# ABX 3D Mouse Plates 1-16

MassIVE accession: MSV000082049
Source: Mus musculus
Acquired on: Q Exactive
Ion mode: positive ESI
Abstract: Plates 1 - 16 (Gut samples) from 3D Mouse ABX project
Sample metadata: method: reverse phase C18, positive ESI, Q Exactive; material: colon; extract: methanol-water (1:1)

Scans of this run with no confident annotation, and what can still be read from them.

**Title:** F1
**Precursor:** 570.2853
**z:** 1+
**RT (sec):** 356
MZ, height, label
184.074, 100, C5H15NO4P+
385.275, 60, C25H37O3+
86.097, 24, C5H12N+
67.055, 20, C5H7+
93.070, 20, C7H9+
91.054, 20, C7H7+
79.055, 19, C6H7+
81.070, 17, C6H9+
105.070, 16, C8H9+
104.107, 15, C5H14NO+
185.077, 15, 
119.086, 12, C9H11+
95.086, 11, C7H11+
131.086, 9, C10H11+
ID: Ion formula probably C28H45NO9P+. This scan alone may not settle the call. Confidence 0.58.

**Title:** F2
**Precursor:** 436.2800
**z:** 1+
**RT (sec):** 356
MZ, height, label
264.269, 100, C18H34N+
282.279, 58, C18H36NO+
418.273, 29, C21H41NO5P+
436.283, 24, C21H43NO6P+ precursor
81.070, 13, C6H9+
84.081, 10, C5H10N+
362.246, 10, C18H37NO4P+
95.086, 10, C7H11+
109.101, 8, C8H13+
67.055, 4, C5H7+
83.086, 4, C6H11+
265.273, 4, 
155.011, 4, 
283.284, 4, 
ID: Probably LPE O-16:2, C21H42NO6P, as [M+H]+. Confidence 0.75.

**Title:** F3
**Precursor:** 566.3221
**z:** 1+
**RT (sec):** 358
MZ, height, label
146.982, 100, C2H5NaO4P+
86.097, 44, C5H12N+
507.249, 34, C25H41NaO7P+
383.256, 16, 
104.107, 15, C5H14NO+
566.323, 7, C28H50NNaO7P+ precursor
81.070, 7, C6H9+
93.070, 7, C7H9+
91.054, 7, C7H7+
67.055, 6, C5H7+
119.086, 6, C9H11+
95.086, 6, C7H11+
361.274, 6, C23H37O3+
79.055, 6, C6H7+
ID: C28H50NNaO7P+; most likely C28H50NO7P as [M+Na]+. No structure assigned. Class: Glycerophospholipids. Confidence 0.98.

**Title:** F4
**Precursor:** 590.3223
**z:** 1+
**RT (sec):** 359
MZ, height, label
146.982, 100, C2H5NaO4P+
86.097, 52, C5H12N+
531.248, 32, C27H41NaO7P+
407.256, 22, 
104.107, 13, C5H14NO+
91.054, 11, C7H7+
385.274, 10, C25H37O3+
93.070, 10, C7H9+
79.054, 9, C6H7+
81.070, 6, C6H9+
67.055, 6, C5H7+
119.086, 5, C9H11+
72.081, 5, C4H10N+
105.070, 4, C8H9+
ID: A weak lead: LPC 22:6, C30H50NO7P, [M+Na]+. Confidence 0.60.

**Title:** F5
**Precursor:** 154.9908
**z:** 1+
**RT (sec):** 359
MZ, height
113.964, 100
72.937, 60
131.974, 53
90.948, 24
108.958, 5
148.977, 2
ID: Reads as inorganic or metal-containing ion. Confidence 0.80.

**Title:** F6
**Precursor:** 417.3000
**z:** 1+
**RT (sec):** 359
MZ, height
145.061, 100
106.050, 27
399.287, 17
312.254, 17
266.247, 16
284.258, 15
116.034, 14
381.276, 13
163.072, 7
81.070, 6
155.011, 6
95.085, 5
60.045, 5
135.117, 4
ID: Small ions: 145.061 C5H9N2O3+, 116.034 C4H6NO3+, 106.050 C3H8NO3+, 95.085 C7H11+, 81.070 C6H9+, 60.045 C2H6NO+.

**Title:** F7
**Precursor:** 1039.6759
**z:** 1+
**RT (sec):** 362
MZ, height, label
104.107, 100, C5H14NO+
184.074, 86, C5H15NO4P+
520.340, 27, 
86.097, 19, C5H12N+
60.081, 6, C3H10N+
502.330, 5, C26H49NO6P+
125.000, 4, 
72.081, 3, 
ID: Ion formula probably C52H101N2O14P2+. Class: Glycerophospholipids. Confidence 0.84.

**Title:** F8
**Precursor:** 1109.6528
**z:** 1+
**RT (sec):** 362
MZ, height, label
104.107, 100, C5H14NO+
86.097, 18, C5H12N+
146.982, 12, C2H5NaO4P+
531.250, 8, 
483.248, 8, 
542.322, 5, 
70.066, 4, 
590.323, 2, 
507.251, 2, 
ID: Ion formula probably C56H100N2NaO14P2+. Confidence 0.64.

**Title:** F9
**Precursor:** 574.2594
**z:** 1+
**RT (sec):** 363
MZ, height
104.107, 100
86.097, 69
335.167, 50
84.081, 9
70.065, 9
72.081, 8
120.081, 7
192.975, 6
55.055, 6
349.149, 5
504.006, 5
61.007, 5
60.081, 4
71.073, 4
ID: Formula candidates: C37H36NO5+ (score 0.68, explains 82%). Assuming C37H36NO5+: fragments: 120.081 C8H10N+, 104.107 C5H14NO+, 86.097 C5H12N+, 84.081 C5H10N+, 72.081 C4H10N+, 70.065 C4H8N+, 60.081 C3H10N+, 55.055 C4H7+.

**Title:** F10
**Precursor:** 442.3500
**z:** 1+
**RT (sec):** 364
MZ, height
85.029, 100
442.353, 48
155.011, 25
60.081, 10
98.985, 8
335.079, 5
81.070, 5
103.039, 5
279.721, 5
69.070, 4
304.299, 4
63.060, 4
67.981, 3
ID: Small ions: 85.029 C4H5O2+, 60.081 C3H10N+. Commonly read as 85.029 (the acylcarnitine marker), though other structures fit.

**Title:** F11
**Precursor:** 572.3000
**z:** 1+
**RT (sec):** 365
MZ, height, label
184.074, 100, C5H15NO4P+
387.289, 45, C25H39O3+
86.097, 41, C5H12N+
185.077, 28, 
104.107, 24, C5H14NO+
88.039, 12, C3H6NO2+
81.070, 10, C6H9+
91.054, 9, C7H7+
72.081, 9, C4H10N+
107.086, 9, C8H11+
67.055, 9, C5H7+
119.087, 7, C9H11+
84.044, 7, C4H6NO+
93.070, 7, C7H9+
ID: A weak lead: LPS 22:5, C28H46NO9P, [M+H]+. Confidence 0.60.

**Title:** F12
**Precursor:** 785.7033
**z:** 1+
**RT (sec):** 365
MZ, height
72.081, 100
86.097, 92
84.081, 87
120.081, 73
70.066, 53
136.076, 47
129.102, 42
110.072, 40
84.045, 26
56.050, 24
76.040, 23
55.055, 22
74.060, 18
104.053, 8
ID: Small ions: 136.076 C8H10NO+, 129.102 C6H13N2O+, 120.081 C8H10N+, 110.072 C5H8N3+, 86.097 C5H12N+, 84.081 C5H10N+, 84.045 C4H6NO+, 76.040 C2H6NO2+, 74.060 C3H8NO+, 72.081 C4H10N+, 70.066 C4H8N+, 56.050 C3H6N+, 55.055 C4H7+. Commonly read as 136.076 (tyrosine immonium), 120.081 (phenylalanine immonium), 110.072 (histidine immonium), though other structures fit.

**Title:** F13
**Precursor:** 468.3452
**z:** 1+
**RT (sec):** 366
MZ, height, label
104.107, 100, C5H14NO+
86.097, 23, C5H12N+
184.074, 18, C5H15NO4P+
125.000, 14, C2H6O4P+
468.345, 12, C23H51NO6P+ precursor
105.111, 9, 
181.026, 7, C5H10O5P+
327.254, 4, 
60.081, 4, C3H10N+
185.079, 3, 
87.100, 3, 
57.070, 2, 
402.228, 2, 
ID: Probably LPC O-15:0, C23H50NO6P, as [M+H]+. Confidence 0.72.

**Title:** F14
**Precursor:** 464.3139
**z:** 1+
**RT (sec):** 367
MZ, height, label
62.061, 100, C2H8NO+
98.984, 44, H4O4P+
173.021, 33, C3H10O6P+
95.086, 32, C7H11+
81.070, 29, C6H9+
155.011, 23, C3H8O5P+
109.101, 20, C8H13+
67.055, 15, C5H7+
69.070, 14, C5H9+
83.086, 13, C6H11+
97.101, 13, C7H13+
123.117, 8, C9H15+
104.107, 7, C5H14NO+
111.117, 6, C8H15+
ID: A weak lead: LPE O-18:2, C23H46NO6P, [M+H]+. Confidence 0.55.

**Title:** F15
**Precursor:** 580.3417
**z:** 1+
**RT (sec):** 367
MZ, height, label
179.049, 100, 
104.107, 99, C5H14NO+
76.022, 60, C2H6NS+
162.022, 58, C5H8NO3S+
81.070, 55, C6H9+
86.097, 29, C5H12N+
95.086, 26, C7H11+
233.059, 26, 
308.091, 22, 
198.968, 19, 
121.102, 15, C9H13+
144.012, 15, C5H6NO2S+
109.101, 9, C8H13+
107.086, 9, C8H11+
ID: Tentatively CC(C)=CCCC(C)=CCCC(C)=CCCC(C)=CCSCC(NC(=O)CCC(N)C(=O)O)C(=O)NCC(=O)O or a related isomer (C30H49N3O6S, [M+H]+). Confidence 0.53.
Ranked candidates for C30H49N3O6S [M+H]+: CC(C)=CCCC(C)=CCCC(C)=CCCC(C)=CCSCC(NC(=O)CCC(N)C(=O)O)C(=O)NCC(=O)O (0.53) | CC(C)=CCCC(C)=CCCC(C)=CCCC(C)=CCNC(CCC(=O)NC(CS)C(=O)NCC(=O)O)C(=O)O (0.08) | something else (0.39)

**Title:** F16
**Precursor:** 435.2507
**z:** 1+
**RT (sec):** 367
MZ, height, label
155.011, 100, C3H8O5P+
137.000, 77, C3H6O4P+
299.258, 67, C18H35O3+
435.251, 36, C21H40O7P+ precursor
98.984, 26, H4O4P+
57.070, 23, C4H9+
57.034, 21, C3H5O+
81.070, 14, C6H9+
69.070, 11, C5H9+
95.086, 11, C7H11+
193.026, 8, C6H10O5P+
109.102, 8, C8H13+
139.166, 8, 
104.107, 8, 
ID: A weak lead: LPG 15:0, C21H43O9P, [M+H-2H2O]+. Confidence 0.62.

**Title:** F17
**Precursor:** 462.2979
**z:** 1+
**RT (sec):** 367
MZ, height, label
308.295, 100, C20H38NO+
290.284, 91, C20H36N+
462.299, 40, C23H45NO6P+ precursor
444.288, 38, C23H43NO5P+
81.070, 28, C6H9+
95.086, 27, C7H11+
67.055, 22, C5H7+
69.070, 15, C5H9+
121.101, 13, C9H13+
70.066, 13, C4H8N+
93.070, 13, C7H9+
107.086, 11, C8H11+
84.081, 11, C5H10N+
309.298, 10, 
ID: Probably LPE O-18:3, C23H44NO6P, as [M+H]+. Confidence 0.85.

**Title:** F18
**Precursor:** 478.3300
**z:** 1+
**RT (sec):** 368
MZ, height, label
86.097, 100, C5H12N+
478.330, 79, C24H49NO6P+ precursor
337.275, 45, C21H37O3+
104.107, 27, C5H14NO+
62.061, 27, C2H8NO+
163.016, 12, C5H8O4P+
81.070, 12, C6H9+
125.000, 12, C2H6O4P+
71.074, 10, 
95.086, 9, C7H11+
338.855, 8, 
97.102, 8, C7H13+
250.737, 8, 
184.073, 8, C5H15NO4P+
ID: Probably LPC 16:0, C24H50NO7P, as [M+H-H2O]+. Confidence 0.76.

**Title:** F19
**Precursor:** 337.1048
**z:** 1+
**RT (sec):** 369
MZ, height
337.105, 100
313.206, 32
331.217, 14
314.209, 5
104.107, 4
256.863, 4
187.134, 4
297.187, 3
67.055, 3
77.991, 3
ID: Ion formula probably C18H18NaO5+. This scan alone may not settle the call.

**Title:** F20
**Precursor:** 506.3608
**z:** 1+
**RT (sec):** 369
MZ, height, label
104.107, 100, C5H14NO+
184.074, 14, C5H15NO4P+
86.097, 13, C5H12N+
506.360, 10, C26H53NO6P+ precursor
125.000, 6, C2H6O4P+
60.081, 3, 
105.110, 2, 
ID: Probably LPC O-18:2, C26H52NO6P, as [M+H]+. Confidence 0.78.

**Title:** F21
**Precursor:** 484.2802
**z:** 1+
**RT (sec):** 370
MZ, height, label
441.238, 100, C21H39NaO6P+
176.993, 50, C3H7NaO5P+
423.229, 12, C21H37NaO5P+
484.283, 11, C23H44NNaO6P+ precursor
442.242, 8, 
120.967, 8, 
145.998, 8, C2H6NNaO3P+
361.273, 4, C21H38NaO3+
195.004, 2, 
360.749, 2, 
142.859, 2, 
ID: A weak lead: LPE O-18:3, C23H44NO6P, [M+Na]+. Confidence 0.63.

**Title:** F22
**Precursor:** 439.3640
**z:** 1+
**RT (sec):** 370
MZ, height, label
439.367, 100, C24H47N4O3+ precursor
158.093, 30, C6H12N3O2+
70.066, 15, C4H8N+
175.119, 11, C6H15N4O2+
116.071, 9, C5H10NO2+
380.319, 9, 
95.086, 7, C7H11+
113.000, 7, 
283.096, 6, 
69.070, 6, C5H9+
57.070, 5, C4H9+
50.900, 5, 
ID: Probably FA 18:1 amide of arginine, C24H46N4O3, as [M+H]+. This scan alone may not settle the call. Confidence 0.78.

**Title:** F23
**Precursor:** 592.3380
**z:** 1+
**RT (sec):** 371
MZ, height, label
104.107, 100, C5H14NO+
533.265, 18, C27H43NaO7P+
146.982, 17, C2H5NaO4P+
86.097, 15, C5H12N+
ID: A weak lead: LPC 22:5, C30H52NO7P, [M+Na]+. Confidence 0.57.

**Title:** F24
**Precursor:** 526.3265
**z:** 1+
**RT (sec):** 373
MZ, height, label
104.107, 100, C5H14NO+
184.073, 41, 
86.097, 25, C5H12N+
478.330, 7, C24H49NO6P+
60.081, 4, 
203.008, 4, 
105.110, 3, 
284.002, 3, 
496.344, 2, 
341.301, 2, 
203.910, 2, 
467.254, 2, 
ID: Ion formula probably C26H50NNaO6P+. This ion alone may not settle the call. Confidence 0.86.

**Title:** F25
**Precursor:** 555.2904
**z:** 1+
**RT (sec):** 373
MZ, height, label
155.011, 100, C3H8O5P+
313.274, 58, C19H37O3+
104.107, 33, 
98.984, 31, H4O4P+
57.070, 21, C4H9+
95.086, 15, C7H11+
71.086, 14, C5H11+
86.096, 8, 
85.101, 6, C6H13+
109.101, 5, C8H13+
287.982, 5, 
81.070, 5, C6H9+
83.086, 5, C6H11+
364.155, 4, 
ID: Probably LPI 16:0, C25H49O12P, as [M+H-H2O]+. Confidence 0.78.

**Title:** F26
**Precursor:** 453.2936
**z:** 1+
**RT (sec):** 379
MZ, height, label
453.294, 100, C22H42N2NaO6+ precursor
128.032, 20, C3H7NNaO3+
366.261, 15, C19H37NNaO4+
435.284, 7, C22H40N2NaO5+
313.274, 2, C19H37O3+
110.021, 2, C3H5NNaO2+
71.086, 1, C5H11+
299.258, 1, C18H35O3+
162.878, 1, 
57.070, 1, C4H9+
176.985, 1, 
59.005, 1, 
ID: C22H42N2NaO6+; most likely C22H42N2O6 as [M+Na]+. No structure assigned. Class: Carboxylic acids and derivatives. This scan alone may not settle the call. Confidence 0.91.
Ranked candidates for C22H42N2O6 [M+Na]+: N-3-hydroxy-13-methyl-hexadecanoyl glycyl-serine, CC(C)CCCCCCCCCCCC(O)CC(=O)NCC(=O)NC(CO)C(=O)O (0.30) | CCCCCCCCCCCCCCC(O)CC(=O)NCC(=O)NC(CO)C(=O)O (in silico) (0.04) | something else (0.66)

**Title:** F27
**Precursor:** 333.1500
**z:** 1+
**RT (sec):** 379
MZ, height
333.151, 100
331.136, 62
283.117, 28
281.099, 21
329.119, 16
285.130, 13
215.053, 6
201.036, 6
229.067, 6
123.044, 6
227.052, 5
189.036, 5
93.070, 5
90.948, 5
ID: Small ions: 123.044 C7H7O2+, 93.070 C7H9+.

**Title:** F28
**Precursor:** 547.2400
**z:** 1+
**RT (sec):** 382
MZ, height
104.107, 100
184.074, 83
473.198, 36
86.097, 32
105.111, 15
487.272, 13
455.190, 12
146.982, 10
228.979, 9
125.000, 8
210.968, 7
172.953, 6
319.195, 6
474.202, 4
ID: Small ions: 104.107 C5H14NO+, 86.097 C5H12N+. Commonly read as 104.107 (choline), though other structures fit.

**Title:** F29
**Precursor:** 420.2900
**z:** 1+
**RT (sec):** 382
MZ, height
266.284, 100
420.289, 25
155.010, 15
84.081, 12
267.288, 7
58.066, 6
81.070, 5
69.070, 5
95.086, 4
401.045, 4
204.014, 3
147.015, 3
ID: Formula candidates: C28H38NO2+ (score 0.81, explains 65%). Assuming C28H38NO2+: assigned ions: 95.086 C7H11+, 84.081 C5H10N+, 81.070 C6H9+, 69.070 C5H9+, 58.066 C3H8N+.
